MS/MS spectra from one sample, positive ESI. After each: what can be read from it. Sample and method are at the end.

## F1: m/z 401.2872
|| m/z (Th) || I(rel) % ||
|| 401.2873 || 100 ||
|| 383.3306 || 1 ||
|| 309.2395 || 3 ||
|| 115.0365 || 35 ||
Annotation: Tentative composition C20H42NaO6+. Estimated probability 0.68. tR 362 s.

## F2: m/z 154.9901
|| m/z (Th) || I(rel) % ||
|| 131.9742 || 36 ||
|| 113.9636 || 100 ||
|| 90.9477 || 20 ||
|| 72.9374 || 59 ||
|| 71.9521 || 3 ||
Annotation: Reads as inorganic or metal-containing ion. Estimated probability 0.80. tR 363 s.

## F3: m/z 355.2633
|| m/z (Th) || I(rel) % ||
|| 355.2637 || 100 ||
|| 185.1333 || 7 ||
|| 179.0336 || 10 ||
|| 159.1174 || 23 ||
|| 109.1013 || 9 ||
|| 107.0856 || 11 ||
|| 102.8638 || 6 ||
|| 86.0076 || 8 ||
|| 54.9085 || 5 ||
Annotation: Tentative composition C24H35O2+. Estimated probability 0.72. tR 366 s.
Ranked candidates for C24H34O2 [M+H]+: 0.22 C=C1C(C)C23CC1(C)C(C)C(C)C2C12C=CC(C)C(C)(C(=O)O1)C2C3C | 0.08 C=C1CCCOC12CCC1C3CCC4=CC(=O)CCC4C3C(C)CC12C | 0.04 CC(=O)OCC1C2C=C(C(C)(C)C)C=CC2C2C=CC(C(C)(C)C)=CC21 | 0.03 C#CC1CCC2C1(C)CC(O)C1C3(C)CCC(OCC)=CC3=CCC12C | 0.63 none of these

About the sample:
Sample origin: Rattus
Instrument: Q Exactive
Preparation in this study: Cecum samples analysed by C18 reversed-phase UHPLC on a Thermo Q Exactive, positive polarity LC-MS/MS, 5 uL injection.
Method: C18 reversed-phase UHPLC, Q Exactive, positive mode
Material: cecum
Study: SEED - Rat Cecum
Keywords: SEED, CMI, rat, cecum
